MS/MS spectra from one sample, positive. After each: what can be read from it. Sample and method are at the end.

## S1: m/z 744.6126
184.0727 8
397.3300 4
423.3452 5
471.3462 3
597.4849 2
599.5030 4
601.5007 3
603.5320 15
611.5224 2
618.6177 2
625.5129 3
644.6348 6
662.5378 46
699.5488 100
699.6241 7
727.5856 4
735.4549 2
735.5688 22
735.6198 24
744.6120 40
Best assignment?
Tentative composition C46H82NO6+. RT 523 s.

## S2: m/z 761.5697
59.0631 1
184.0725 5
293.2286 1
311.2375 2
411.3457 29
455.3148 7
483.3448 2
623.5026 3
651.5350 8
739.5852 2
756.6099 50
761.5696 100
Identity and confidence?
Tentative composition C47H78NaO6+. This ion alone may not settle the call. RT 525 s.

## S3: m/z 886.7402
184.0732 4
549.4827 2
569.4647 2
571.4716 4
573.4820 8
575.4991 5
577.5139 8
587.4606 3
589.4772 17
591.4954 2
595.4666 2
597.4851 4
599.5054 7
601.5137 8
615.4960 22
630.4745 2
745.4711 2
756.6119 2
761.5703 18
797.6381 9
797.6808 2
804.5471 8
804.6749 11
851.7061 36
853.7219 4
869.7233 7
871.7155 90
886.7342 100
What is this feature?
Tentative composition C55H98NO7+. The selected precursor is its M+2 isotope peak. RT 526 s.

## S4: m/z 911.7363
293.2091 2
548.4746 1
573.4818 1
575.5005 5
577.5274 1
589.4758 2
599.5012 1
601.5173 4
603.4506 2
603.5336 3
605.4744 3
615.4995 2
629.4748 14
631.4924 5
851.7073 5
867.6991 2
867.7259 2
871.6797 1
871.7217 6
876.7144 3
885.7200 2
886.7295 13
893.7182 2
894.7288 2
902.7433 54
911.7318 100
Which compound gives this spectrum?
Tentative composition C57H99O8+. This ion alone may not settle the call. RT 526 s.

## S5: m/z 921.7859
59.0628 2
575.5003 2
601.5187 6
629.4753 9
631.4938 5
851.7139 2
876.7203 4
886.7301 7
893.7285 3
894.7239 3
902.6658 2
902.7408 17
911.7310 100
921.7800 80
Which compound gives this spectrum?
Tentative composition C55H105N2O8+. This ion alone may not settle the call. Much of the strong signal is not assigned to this ion. RT 526 s.

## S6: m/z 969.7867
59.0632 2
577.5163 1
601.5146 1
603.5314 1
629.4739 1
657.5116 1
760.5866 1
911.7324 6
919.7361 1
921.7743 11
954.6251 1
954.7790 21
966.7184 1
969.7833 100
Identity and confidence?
Tentative composition C59H105N2O8+. This ion alone may not settle the call. RT 526 s.

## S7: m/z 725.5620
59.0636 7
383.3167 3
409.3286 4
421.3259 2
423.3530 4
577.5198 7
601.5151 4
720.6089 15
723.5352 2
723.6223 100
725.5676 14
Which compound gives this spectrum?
Tentative composition C44H78NaO6+. This ion alone may not settle the call. Much of the strong signal is not assigned to this ion. RT 528 s.

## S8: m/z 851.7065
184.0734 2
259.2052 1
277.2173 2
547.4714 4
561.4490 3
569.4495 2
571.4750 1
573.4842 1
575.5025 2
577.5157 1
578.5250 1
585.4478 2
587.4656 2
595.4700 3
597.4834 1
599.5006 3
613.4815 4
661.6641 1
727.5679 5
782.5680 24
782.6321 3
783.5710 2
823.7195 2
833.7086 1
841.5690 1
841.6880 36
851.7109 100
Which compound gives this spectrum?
Tentative composition C53H96NaO6+. RT 528 s.

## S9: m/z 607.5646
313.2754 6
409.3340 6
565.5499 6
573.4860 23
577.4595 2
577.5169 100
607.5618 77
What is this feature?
Candidate ion formulas, none certain: C39H75O4+, score 0.69. The first would be C39H74O4 as [M+H]+. If C39H75O4+: main product ions: 577.5169 C37H69O4+, 409.3340 C25H45O4+, 313.2754 C19H37O3+. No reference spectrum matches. RT 530 s.

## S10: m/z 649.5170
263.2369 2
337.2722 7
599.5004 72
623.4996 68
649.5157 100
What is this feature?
Reads as inorganic or metal-containing ion. RT 532 s.

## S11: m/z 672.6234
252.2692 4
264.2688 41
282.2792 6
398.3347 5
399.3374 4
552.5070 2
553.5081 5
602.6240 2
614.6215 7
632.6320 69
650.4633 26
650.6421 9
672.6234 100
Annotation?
Ion C42H83NNaO3+, likely [M+Na]+ of C42H83NO3; structure open. RT 535 s.
Fragment ions: 252.2692 C17H34N+; 264.2688 C18H34N+; 282.2792 C18H36NO+; 672.6234 C42H83NNaO3+ (precursor)

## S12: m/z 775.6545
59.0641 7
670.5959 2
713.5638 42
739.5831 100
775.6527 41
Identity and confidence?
Tentative composition C47H87N2O6+. This ion alone may not settle the call. Much of the strong signal is not assigned to this ion. RT 537 s.

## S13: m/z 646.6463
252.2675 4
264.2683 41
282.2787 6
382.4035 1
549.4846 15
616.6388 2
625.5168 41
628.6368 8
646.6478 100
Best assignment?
Tentative composition C43H84NO2+. RT 540 s.
Fragment ions: 252.2675 C17H34N+; 264.2683 C18H34N+; 282.2787 C18H36NO+; 616.6388 C42H82NO+ (CH2O lost); 628.6368 C43H82NO+ (H2O lost); 646.6478 C43H84NO2+ (precursor)

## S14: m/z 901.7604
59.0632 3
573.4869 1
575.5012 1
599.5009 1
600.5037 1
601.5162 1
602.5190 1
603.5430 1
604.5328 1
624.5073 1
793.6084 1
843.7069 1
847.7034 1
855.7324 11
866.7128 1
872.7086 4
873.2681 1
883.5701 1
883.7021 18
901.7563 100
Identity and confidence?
Tentative composition C55H101N2O7+. This ion alone may not settle the call. RT 541 s.

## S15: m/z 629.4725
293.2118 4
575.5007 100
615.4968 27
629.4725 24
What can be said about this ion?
Tentative composition C37H66NaO6+. Much of the strong signal is not assigned to this ion. RT 542 s.

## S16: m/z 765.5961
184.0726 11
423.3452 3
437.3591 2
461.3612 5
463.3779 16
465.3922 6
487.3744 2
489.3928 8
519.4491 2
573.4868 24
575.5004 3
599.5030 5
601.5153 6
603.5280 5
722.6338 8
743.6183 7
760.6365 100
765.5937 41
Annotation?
Tentative composition C47H82NaO6+. This ion alone may not settle the call. Much of the strong signal is not assigned to this ion. RT 543 s.

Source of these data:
Species: Rattus norvegicus
Preparation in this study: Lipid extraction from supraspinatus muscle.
Sample metadata: material: supraspinatus muscle; setting: left shoulder; time: 60 days after surgery; health: rotator cuff tear
Data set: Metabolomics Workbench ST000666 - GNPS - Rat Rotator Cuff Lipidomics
Keywords: Metabolomics Workbench, ST000666, MS analysis
MassIVE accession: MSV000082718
